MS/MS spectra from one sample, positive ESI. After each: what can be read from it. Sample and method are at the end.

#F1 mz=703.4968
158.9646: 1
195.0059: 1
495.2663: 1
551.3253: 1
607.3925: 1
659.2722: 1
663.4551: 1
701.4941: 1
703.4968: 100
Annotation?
The ion is C36H72NaO11+. This ion alone may not settle the call. Eluted at 454 s.

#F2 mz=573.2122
137.0603: 83 = C8H9O2+
151.0389: 100 = C8H7O3+
175.0746: 13 = C11H11O2+
181.0632: 12
201.0923: 12
213.0906: 15 = C14H13O2+
215.1059: 15 = C14H15O2+
219.0661: 17 = C12H11O4+
259.0966: 21 = C15H15O4+
375.1574: 14
Which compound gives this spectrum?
Tentative composition C33H33O9+. Confidence 0.75. Eluted at 202 s.

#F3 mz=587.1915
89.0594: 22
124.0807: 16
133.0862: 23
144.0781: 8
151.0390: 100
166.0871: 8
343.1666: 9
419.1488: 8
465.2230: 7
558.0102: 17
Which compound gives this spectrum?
By mass alone: 133.0862 C6H13O3+, 89.0594 C4H9O2+. Often a marker: 133.0862 (polyethylene glycol unit), 89.0594 (polyethylene glycol unit); isomers are possible. Eluted at 197 s.

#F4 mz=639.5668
84.0816: 21 = C5H10N+
129.1023: 21 = C6H13N2O+
130.0868: 33 = C6H12NO2+
147.1129: 29 = C6H15N2O2+
475.4530: 3
492.4799: 5
603.5459: 9 = C38H71N2O3+ loss of 2 H2O
604.5501: 4
621.5519: 3
639.5671: 100 = C38H75N2O5+ (precursor)
What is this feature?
Likely formula C38H74N2O5 ([M+H]+, ion C38H75N2O5+). Confidence 0.96. Eluted at 338 s.
Possible structures for C38H74N2O5 [M+H]+ (probability): NCCCCC(NC(=O)CCCCCCCCCCCCCCCCCCCCCCCCCCCCCCC(=O)O)C(=O)O (in silico) (7%) | CCCCCCCCCCCCCCCC(=O)OC(CCCCCCCCCCCCC)CC(=O)NC(CCCCN)C(=O)O (in silico) (6%) | none of these (87%)

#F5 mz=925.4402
197.0801: 6 = C10H13O4+
219.0630: 6 = C10H12NaO4+
267.1233: 4 = C14H19O5+
307.1156: 3 = C14H20NaO6+
465.2106: 5
483.2210: 10
837.3916: 3 = C42H61O17+ loss of C2H9NaO2
922.0092: 14
923.0103: 3
925.4391: 100 = C44H70NaO19+ (precursor)
Which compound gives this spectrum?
Tentative composition C44H70NaO19+. Likely class: Organooxygen compounds. Confidence 0.83. Eluted at 459 s.

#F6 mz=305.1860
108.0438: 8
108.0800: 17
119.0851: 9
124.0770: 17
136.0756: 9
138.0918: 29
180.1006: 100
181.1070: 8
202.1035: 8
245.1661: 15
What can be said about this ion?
The ion is C17H25N2O3+. A better scan would help confirm this. Eluted at 167 s.

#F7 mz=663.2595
137.0599: 100 = C8H9O2+
151.0391: 69 = C8H7O3+
191.0708: 19 = C11H11O3+
297.1126: 61 = C18H17O4+
298.1160: 14
321.1112: 18 = C20H17O4+
323.1280: 14 = C20H19O4+
335.1275: 21 = C21H19O4+
347.1277: 13 = C22H19O4+
483.1820: 14 = C30H27O6+
What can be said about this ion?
Tentative composition C40H39O9+. Confidence 0.59. Eluted at 214 s.

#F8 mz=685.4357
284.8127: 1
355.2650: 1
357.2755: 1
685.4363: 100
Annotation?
The ion is C42H63NaO4P+. This ion alone may not settle the call. Eluted at 442 s.

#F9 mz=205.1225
130.0771: 39 = C10H10+•
131.0849: 68 = C10H11+ loss of C3H6O2
145.0652: 44 = C10H9O+ loss of C3H8O
145.1015: 66 = C11H13+ loss of C2H4O2
158.0722: 36 = C11H10O+•
159.0806: 54 = C11H11O+ loss of C2H6O
160.9913: 100
161.0585: 46
161.9989: 37
173.0959: 45 = C12H13O+ loss of CH4O
What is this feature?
Tentative composition C13H17O2+. Confidence 0.89. Eluted at 248 s.

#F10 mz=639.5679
84.0810: 20 = C5H10N+
129.1024: 42 = C6H13N2O+
130.0861: 25 = C6H12NO2+
147.1131: 22 = C6H15N2O2+
492.4809: 4
493.4834: 4
603.5460: 11 = C38H71N2O3+ loss of 2 H2O
604.5586: 3
621.5588: 4 = C38H73N2O4+ loss of H2O
639.5679: 100 = C38H75N2O5+ (precursor)
What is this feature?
Likely formula C38H74N2O5 ([M+H]+, ion C38H75N2O5+). Confidence 0.95. Eluted at 336 s.
Possible structures for C38H74N2O5 [M+H]+ (probability): NCCCCC(NC(=O)CCCCCCCCCCCCCCCCCCCCCCCCCCCCCCC(=O)O)C(=O)O (in silico) (7%) | CCCCCCCCCCCCCCCC(=O)OC(CCCCCCCCCCCCC)CC(=O)NC(CCCCN)C(=O)O (in silico) (6%) | none of these (87%)

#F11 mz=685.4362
95.0866: 1
177.1645: 1 = C13H21+
189.1630: 1 = C14H21+
203.1792: 2 = C15H23+
215.1783: 1
405.3535: 1
423.3627: 1 = C30H47O+
527.3912: 1
528.3915: 1
685.4345: 100 = C42H63NaO4P+ (precursor)
Best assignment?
[M+Na]+ of C42H63O4P; probably Tris(2,4-di-tert-butylphenyl)phosphate, CC(C)(C)c1ccc(OP(=O)(Oc2ccc(C(C)(C)C)cc2C(C)(C)C)Oc2ccc(C(C)(C)C)cc2C(C)(C)C)c(C(C)(C)C)c1 or a near isomer. This ion alone may not settle the call. Confidence 0.70. Eluted at 455 s.

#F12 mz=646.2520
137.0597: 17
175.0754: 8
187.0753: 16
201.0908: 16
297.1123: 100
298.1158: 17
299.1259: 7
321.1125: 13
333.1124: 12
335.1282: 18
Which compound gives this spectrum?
Not annotated. Eluted at 216 s.

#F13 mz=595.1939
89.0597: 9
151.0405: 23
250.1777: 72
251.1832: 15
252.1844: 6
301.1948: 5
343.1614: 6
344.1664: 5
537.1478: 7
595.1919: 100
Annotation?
Tentative composition C33H32NaO9+. This ion alone may not settle the call. Eluted at 204 s.

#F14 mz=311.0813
92.0499: 21 = C6H6N+
108.0446: 45 = C6H6NO+
154.0609: 13 = C6H8N3O2+
156.0116: 38 = C6H6NO2S+
156.0769: 100 = C6H10N3O2+
157.0792: 6
173.0582: 9
218.0229: 10 = C6H8N3O4S+ loss of C6H7N
245.1032: 12 = C12H13N4O2+ loss of H2O2S
311.0809: 15 = C12H15N4O4S+ (precursor)
Annotation?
Likely Sulfadimethoxine, COc1cc(NS(=O)(=O)c2ccc(N)cc2)nc(OC)n1 (C12H14N4O4S, [M+H]+). Likely class: Benzene and substituted derivatives. Confidence 0.79. Eluted at 174 s.
Possible structures for C12H14N4O4S [M+H]+ (probability): Sulfadimethoxine, COc1cc(NS(=O)(=O)c2ccc(N)cc2)nc(OC)n1 (79%) | sulphamoprine, COc1cc(OC)nc(NS(=O)(=O)c2ccc(N)cc2)n1 (9%) | Sulfadoxine, COc1ncnc(NS(=O)(=O)c2ccc(N)cc2)c1OC (5%) | none of these (7%)

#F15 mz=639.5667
84.0807: 27 = C5H10N+
129.1022: 27 = C6H13N2O+
130.0880: 16
147.1131: 21 = C6H15N2O2+
148.1153: 5
475.4600: 5
603.5470: 9 = C38H71N2O3+ loss of 2 H2O
621.5629: 4
622.5597: 6
639.5668: 100 = C38H75N2O5+ (precursor)
Best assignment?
Likely formula C38H74N2O5 ([M+H]+, ion C38H75N2O5+). Confidence 0.95. Eluted at 323 s.
Possible structures for C38H74N2O5 [M+H]+ (probability): NCCCCC(NC(=O)CCCCCCCCCCCCCCCCCCCCCCCCCCCCCCC(=O)O)C(=O)O (in silico) (7%) | CCCCCCCCCCCCCCCC(=O)OC(CCCCCCCCCCCCC)CC(=O)NC(CCCCN)C(=O)O (in silico) (6%) | none of these (87%)

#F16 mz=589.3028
151.0389: 66 = C8H7O3+
175.0396: 21 = C10H7O3+
299.1383: 21 = C17H19N2O3+
348.2093: 24 = C24H28O2+•
406.2140: 21
421.2343: 22 = C22H33N2O6+
464.2183: 100 = C26H30N3O5+
465.2249: 83 = C26H31N3O5+•
466.2324: 69 = C26H32N3O5+
589.3026: 23 = C33H41N4O6+ (precursor)
Best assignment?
Likely formula C33H40N4O6 ([M+H]+, ion C33H41N4O6+). Likely class: Tetrapyrroles and derivatives. Confidence 0.81. Eluted at 189 s.
Possible structures for C33H40N4O6 [M+H]+ (probability): C=CC1=C(C)C(CC2=NC(=Cc3[nH]c(CC4NC(=O)C(C)=C4CC)c(C)c3CCC(=O)O)C(CCC(=O)O)=C2C)NC1=O (23%) | CCC1=C(C)C(C=c2[nH]c(=Cc3[nH]c(CC4NC(=O)C(C)=C4CC)c(C)c3CCC(=O)O)c(CCC(=O)O)c2C)=NC1=O (4%) | CCC1=C(C)C(=O)N=C1C=c1[nH]c(=Cc2[nH]c(CC3NC(=O)C(CC)=C3C)c(C)c2CCC(=O)O)c(CCC(=O)O)c1C (3%) | none of these (70%)

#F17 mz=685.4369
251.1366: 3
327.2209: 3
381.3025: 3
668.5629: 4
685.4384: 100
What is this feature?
Tentative composition C42H63NaO4P+. This ion alone may not settle the call. Eluted at 429 s.

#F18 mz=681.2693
137.0599: 29 = C8H9O2+
151.0390: 100 = C8H7O3+
152.0423: 9
163.0754: 4 = C10H11O2+
191.0700: 3
193.0863: 5 = C11H13O3+
259.0974: 9 = C15H15O4+
297.1121: 10 = C18H17O4+
339.1233: 4 = C20H19O5+
373.1438: 3
Annotation?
Tentatively Ramonanin B, (rel)-, C=C1C(c2ccc(O)c(OC)c2)OC(c2ccc(O)c(OC)c2)C12CCC1=C(C2)C(c2ccc(O)c(OC)c2)OC1c1ccc(O)c(OC)c1 (C40H40O10, [M+H]+). Confidence 0.69. Eluted at 226 s.
Possible structures for C40H40O10 [M+H]+ (probability): Ramonanin B, (rel)-, C=C1C(c2ccc(O)c(OC)c2)OC(c2ccc(O)c(OC)c2)C12CCC1=C(C2)C(c2ccc(O)c(OC)c2)OC1c1ccc(O)c(OC)c1 (69%) | none of these (31%)

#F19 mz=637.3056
147.1165: 6 = C11H15+
337.0250: 22
393.0868: 30 = C15H23O8P2+
469.1171: 7 = C21H27O8P2+
525.1796: 40 = C25H35O8P2+
526.1808: 10
581.2426: 100 = C29H43O8P2+ loss of C4H8
582.2470: 34
583.2485: 7
637.3041: 34 = C33H51O8P2+ (precursor)
Which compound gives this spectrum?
Tentative composition C33H51O8P2+. Confidence 0.58. Eluted at 405 s.
Possible structures for C33H50O8P2 [M+H]+ (probability): CC(C)(C)c1ccc(OP2(=O)OCC3(CO2)COP(=O)(Oc2ccc(C(C)(C)C)cc2C(C)(C)C)OC3)c(C(C)(C)C)c1 (47%) | none of these (53%)

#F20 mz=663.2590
137.0598: 100 = C8H9O2+
151.0392: 72 = C8H7O3+
191.0702: 18 = C11H11O3+
297.1126: 65 = C18H17O4+
298.1159: 13
309.1114: 12 = C19H17O4+
321.1131: 17 = C20H17O4+
335.1282: 20 = C21H19O4+
347.1274: 12 = C22H19O4+
483.1801: 12 = C30H27O6+
Annotation?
Tentative composition C40H39O9+. Confidence 0.59. Eluted at 215 s.

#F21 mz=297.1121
205.0650: 72 = C15H9O+ loss of C3H8O3
222.0692: 56
233.0605: 36 = C16H9O2+ loss of C2H8O2
237.0907: 67 = C16H13O2+ loss of C2H4O2
250.0617: 33 = C16H10O3+•
254.0943: 33 = C16H14O3+•
265.0857: 97 = C17H13O3+ loss of CH4O
267.0669: 34
282.0888: 82 = C17H14O4+•
297.1116: 100 = C18H17O4+ (precursor)
Annotation?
Likely formula C18H16O4 ([M+H]+, ion C18H17O4+). Confidence 0.77. Eluted at 227 s.
Possible structures for C18H16O4 [M+H]+ (probability): 5-(4-hydroxy-3-methoxyphenyl)-3-methoxynaphthalen-2-ol, COc1cc(-c2cccc3cc(O)c(OC)cc23)ccc1O (37%) | Dehydroxymethylailanthoidol, C=Cc1cc(OC)c2oc(-c3ccc(O)c(OC)c3)cc2c1 (11%) | 8-(4-hydroxy-3-methoxyphenyl)-3-methoxynaphthalen-2-ol, COc1cc(-c2cccc3cc(OC)c(O)cc23)ccc1O (9%) | COc1ccc(C=Cc2cc(OC)c3ccoc3c2)cc1O (5%) | COc1ccc(C=Cc2cc(OC)c3occc3c2)cc1O (5%) | none of these (33%)

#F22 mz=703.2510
131.0707: 3 = C6H11O3+
151.0397: 18 = C8H7O3+
307.1009: 4 = C10H20NaO9+
423.3285: 4
644.0093: 12
701.2307: 5
703.2507: 100 = C40H40NaO10+ (precursor)
Identity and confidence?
Tentative composition C40H40NaO10+. A better scan would help confirm this. Confidence 0.67. Eluted at 223 s.
Possible structures for C40H40O10 [M+Na]+ (probability): Ramonanin B, (rel)-, C=C1C(c2ccc(O)c(OC)c2)OC(c2ccc(O)c(OC)c2)C12CCC1=C(C2)C(c2ccc(O)c(OC)c2)OC1c1ccc(O)c(OC)c1 (27%) | C=C1C(c2ccc(O)c(OC)c2)OC(c2ccc(O)c(OC)c2)C12CCC1=C(C2)C(c2ccc(O)c(CO)c2)OC1c1ccc(O)c(CO)c1 (3%) | none of these (70%)

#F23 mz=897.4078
197.0800: 8 = C10H13O4+
267.1212: 3 = C12H20NaO5+
455.1935: 5
756.3433: 3 = C33H56O19+•
758.3484: 4
897.4082: 100 = C42H66NaO19+ (precursor)
What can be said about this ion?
Likely formula C42H66O19 ([M+Na]+, ion C42H66NaO19+). A better scan would help confirm this. Confidence 0.82. Eluted at 431 s.
Possible structures for C42H66O19 [M+Na]+ (probability): CC(=O)OC1C(OC(=O)C(C)C)C(COC(=O)C(C)C)OC1(COC(=O)C(C)C)OC1OC(COC(=O)C(C)C)C(OC(=O)C(C)C)C(OC(=O)C(C)C)C1OC(=O)C(C)C (8%) | CC(=O)OCC1OC(OC2OC(COC(=O)C(C)C)C(OC(=O)C(C)C)C(OC(=O)C(C)C)C2OC(=O)C(C)C)C(OC(=O)C(C)C)C(OC(=O)C(C)C)C1OC(=O)C(C)C (7%) | CC(=O)OC1C(COC(=O)C(C)C)OC(OC2OC(COC(=O)C(C)C)C(OC(=O)C(C)C)C(OC(=O)C(C)C)C2OC(=O)C(C)C)C(OC(=O)C(C)C)C1OC(=O)C(C)C (6%) | none of these (79%)

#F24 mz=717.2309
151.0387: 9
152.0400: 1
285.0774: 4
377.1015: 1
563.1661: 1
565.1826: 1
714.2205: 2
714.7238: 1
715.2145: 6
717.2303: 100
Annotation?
The ion is C40H38NaO11+. This ion alone may not settle the call. Eluted at 209 s.

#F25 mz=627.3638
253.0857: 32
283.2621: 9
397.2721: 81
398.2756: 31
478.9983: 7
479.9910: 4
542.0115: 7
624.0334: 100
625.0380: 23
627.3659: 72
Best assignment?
Tentative composition C38H52NaO6+. Eluted at 410 s.

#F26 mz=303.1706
124.0766: 8 = C7H10NO+
166.0879: 9
180.1037: 18
215.1171: 15 = C13H15N2O+ loss of C4H8O2
228.1248: 9
229.1362: 10
230.1426: 13
243.1492: 100 = C15H19N2O+ loss of C2H4O2
244.1528: 25
303.1720: 13 = C17H23N2O3+ (precursor)
What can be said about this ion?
Tentatively CCC1=C(C)C(=O)NC1=Cc1[nH]c(C)c(CCC(=O)O)c1C or a related isomer (C17H22N2O3, [M+H]+). Likely class: Tetrapyrroles and derivatives. A better scan would help confirm this. Confidence 0.51. Eluted at 197 s.
Possible structures for C17H22N2O3 [M+H]+ (probability): CCC1=C(C)C(=O)NC1=Cc1[nH]c(C)c(CCC(=O)O)c1C (26%) | CCC1=C(CC)C(=Cc2[nH]cc(CCC(=O)O)c2C)NC1=O (4%) | CCC1=C(C)C(=O)NC1=Cc1cc(C)c(CCCC(=O)O)[nH]1 (4%) | none of these (66%)

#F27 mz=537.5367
184.8861: 3
256.2643: 3
281.2957: 16 = C18H37N2+
282.2794: 100 = C18H36NO+
283.2819: 18
284.2871: 3
299.3029: 16
300.3106: 4
449.2491: 2
537.5365: 3 = C34H69N2O2+ (precursor)
Which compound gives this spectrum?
Tentatively N-[2-(hexadecanoylamino)ethyl]hexadecanamide, CCCCCCCCCCCCCCCC(=O)NCCNC(=O)CCCCCCCCCCCCCCC or a related isomer (C34H68N2O2, [M+H]+). A better scan would help confirm this. Confidence 0.54. Eluted at 465 s.
Possible structures for C34H68N2O2 [M+H]+ (probability): N-[2-(hexadecanoylamino)ethyl]hexadecanamide, CCCCCCCCCCCCCCCC(=O)NCCNC(=O)CCCCCCCCCCCCCCC (54%) | none of these (46%)

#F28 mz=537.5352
137.0606: 2
184.8903: 4
256.2641: 4
281.2941: 20
282.2792: 100 = C18H36NO+
283.2839: 21
284.2921: 3
299.3059: 27 = C18H39N2O+
300.3080: 7
537.5364: 5 = C34H69N2O2+ (precursor)
Which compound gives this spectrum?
Tentatively N-[2-(hexadecanoylamino)ethyl]hexadecanamide, CCCCCCCCCCCCCCCC(=O)NCCNC(=O)CCCCCCCCCCCCCCC or a related isomer (C34H68N2O2, [M+H]+). Confidence 0.68. Eluted at 464 s.
Possible structures for C34H68N2O2 [M+H]+ (probability): N-[2-(hexadecanoylamino)ethyl]hexadecanamide, CCCCCCCCCCCCCCCC(=O)NCCNC(=O)CCCCCCCCCCCCCCC (68%) | none of these (32%)

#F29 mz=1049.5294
138.0576: 13
151.0394: 100 = C8H7O3+
152.0420: 18
168.0679: 18
204.0863: 9
324.1037: 9
339.1190: 10
366.1372: 8
515.1669: 10
1049.5253: 99 = C52H82NaO20+ (precursor)
Best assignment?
Likely formula C52H82O20 ([M+Na]+, ion C52H82NaO20+). This ion alone may not settle the call. Confidence 0.89. Eluted at 224 s.

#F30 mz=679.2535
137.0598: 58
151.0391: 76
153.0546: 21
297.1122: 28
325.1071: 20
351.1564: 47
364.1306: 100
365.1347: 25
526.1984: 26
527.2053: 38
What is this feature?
By mass alone: 153.0546 C8H9O3+. Candidate ion formulas, none certain: C26H44N2NaO17+ (score 0.10, explains 100%). Eluted at 249 s.

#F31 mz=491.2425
103.0543: 6 = C8H7+
137.0599: 100 = C8H9O2+
138.0604: 7
151.0747: 8 = C9H11O2+
163.0760: 12 = C10H11O2+
165.0924: 7
175.0757: 14 = C11H11O2+
189.0913: 29 = C12H13O2+
205.1230: 7 = C13H17O2+
299.1273: 9 = C18H19O4+
Which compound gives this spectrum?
Tentative composition C30H35O6+. Confidence 0.81. Eluted at 310 s.

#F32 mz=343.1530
137.0592: 47 = C8H9O2+
151.0390: 100 = C8H7O3+
174.0676: 11 = C11H10O2+•
212.0804: 9
240.0757: 16
241.0844: 14
256.0729: 11 = C15H12O4+•
257.0806: 10 = C15H13O4+ loss of C5H10O
271.0956: 29 = C16H15O4+ loss of C4H8O
343.1497: 11
What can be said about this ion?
Tentative composition C20H23O5+. A better scan would help confirm this. Confidence 0.85. Eluted at 194 s.

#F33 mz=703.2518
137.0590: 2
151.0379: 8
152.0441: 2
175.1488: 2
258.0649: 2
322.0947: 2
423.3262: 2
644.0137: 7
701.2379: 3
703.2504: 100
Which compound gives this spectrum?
Tentative composition C40H40NaO10+. A better scan would help confirm this. Eluted at 222 s.

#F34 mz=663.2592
137.0597: 100 = C8H9O2+
151.0389: 68 = C8H7O3+
191.0703: 22 = C11H11O3+
259.0970: 12 = C15H15O4+
297.1123: 59 = C18H17O4+
321.1122: 18 = C20H17O4+
323.1269: 15 = C20H19O4+
335.1286: 16 = C21H19O4+
347.1275: 13 = C22H19O4+
483.1794: 16 = C30H27O6+
Annotation?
Tentative composition C40H39O9+. Confidence 0.59. Eluted at 217 s.
